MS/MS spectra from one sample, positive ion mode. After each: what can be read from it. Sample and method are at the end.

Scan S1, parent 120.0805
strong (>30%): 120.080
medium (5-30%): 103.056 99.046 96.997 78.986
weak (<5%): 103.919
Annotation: Ion formula probably C8H10N+. A better scan would help confirm this. Retention time: 0.5 min.

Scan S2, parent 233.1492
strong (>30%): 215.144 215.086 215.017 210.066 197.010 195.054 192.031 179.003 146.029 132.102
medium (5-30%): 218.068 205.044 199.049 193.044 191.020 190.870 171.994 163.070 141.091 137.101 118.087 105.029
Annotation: Ion formula C10H21N2O4+; adduct and structure open. A better scan would help confirm this. Retention time: 0.6 min.

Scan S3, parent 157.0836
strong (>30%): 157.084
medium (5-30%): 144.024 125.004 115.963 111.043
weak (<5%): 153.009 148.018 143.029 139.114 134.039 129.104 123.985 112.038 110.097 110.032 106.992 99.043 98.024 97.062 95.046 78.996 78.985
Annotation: Neutral losses: C2H6O to 111.043, C2H4O2 to 97.062. Low-mass fragments fit 98.024 C4H4NO2+. Retention time: 0.6 min.

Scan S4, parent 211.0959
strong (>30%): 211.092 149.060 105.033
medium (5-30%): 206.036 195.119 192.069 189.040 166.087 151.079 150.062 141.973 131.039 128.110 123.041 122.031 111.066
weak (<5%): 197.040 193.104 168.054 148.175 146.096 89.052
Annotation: Likely 2-(2-Hydroxyethoxy)ethyl benzoate, O=C(OCCOCCO)c1ccccc1 (C11H14O4, [M+H]+). Likely class: Benzene and substituted derivatives. A better scan would help confirm this. (p = 0.71). Retention time: 0.7 min.
Annotated peaks: 149.060 C9H9O2+ (loss of C2H6O2) | 105.033 C7H5O+ benzoyl
Structure candidates for C11H14O4 [M+H]+, most likely first: 2-(2-Hydroxyethoxy)ethyl benzoate, O=C(OCCOCCO)c1ccccc1: 71% | something else: 29%

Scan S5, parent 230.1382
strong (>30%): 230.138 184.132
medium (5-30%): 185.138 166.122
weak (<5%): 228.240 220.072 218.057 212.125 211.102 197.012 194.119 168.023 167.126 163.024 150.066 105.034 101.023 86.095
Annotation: C11H20NO4+; most likely C11H19NO4 as [M+H]+. No structure assigned. Likely class: Carboxylic acids and derivatives. A better scan would help confirm this. (p = 0.77). Retention time: 0.7 min.
Annotated peaks: 230.138 precursor | 184.132 C10H18NO2+ (loss of CH2O2) | 166.122 C10H16NO+ (loss of CH2O2 + H2O) | 105.034 C7H5O+

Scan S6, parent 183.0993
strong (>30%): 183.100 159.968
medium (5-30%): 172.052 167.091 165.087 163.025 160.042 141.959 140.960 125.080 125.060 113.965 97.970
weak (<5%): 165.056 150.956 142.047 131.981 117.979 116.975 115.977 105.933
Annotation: Reads as inorganic or metal-containing ion. A better scan would help confirm this. (p = 0.78). Retention time: 0.9 min.

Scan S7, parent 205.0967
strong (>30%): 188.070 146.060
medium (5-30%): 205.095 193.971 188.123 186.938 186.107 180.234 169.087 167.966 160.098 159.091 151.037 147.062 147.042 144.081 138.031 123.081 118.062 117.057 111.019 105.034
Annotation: Likely 2-(1H-indol-3-ylmethylamino)acetic acid, O=C(O)CNCc1c[nH]c2ccccc12 (C11H12N2O2, [M+H]+). (p = 0.77). Retention time: 0.9 min.
Annotated peaks: 205.095 precursor | 188.070 C11H10NO2+ (loss of NH3) | 159.091 C10H11N2+ (loss of CH2O2) | 146.060 C9H8NO+ (loss of C2H5NO) | 144.081 C10H10N+ (loss of CH3NO2) | 123.081 C8H11O+ (loss of C3H2N2O) | 111.019 C4H3N2O2+ (loss of C7H10) | 105.034 C7H5O+
Structure candidates for C11H12N2O2 [M+H]+, most likely first: 2-(1H-indol-3-ylmethylamino)acetic acid, O=C(O)CNCc1c[nH]c2ccccc12: 77% | Tryptophan, NC(Cc1c[nH]c2ccccc12)C(=O)O: 18% | something else: 5%

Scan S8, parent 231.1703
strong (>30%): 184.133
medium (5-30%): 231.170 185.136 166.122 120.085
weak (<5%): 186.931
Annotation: C11H23N2O3+; most likely C11H22N2O3 as [M+H]+. No structure assigned. A better scan would help confirm this. (p = 0.78). Retention time: 0.9 min.
Annotated peaks: 231.170 precursor | 184.133 C10H18NO2+ (loss of CH5NO) | 166.122 C10H16NO+ (loss of CH7NO2)

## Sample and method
Organism: Homo sapiens
Instrument: maXis
Study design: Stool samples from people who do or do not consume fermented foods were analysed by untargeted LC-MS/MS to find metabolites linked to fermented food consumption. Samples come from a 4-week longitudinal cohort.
Sample metadata: material: feces
Project: Danone fermentation study
Tags: fecal, fermentation, fermented foods
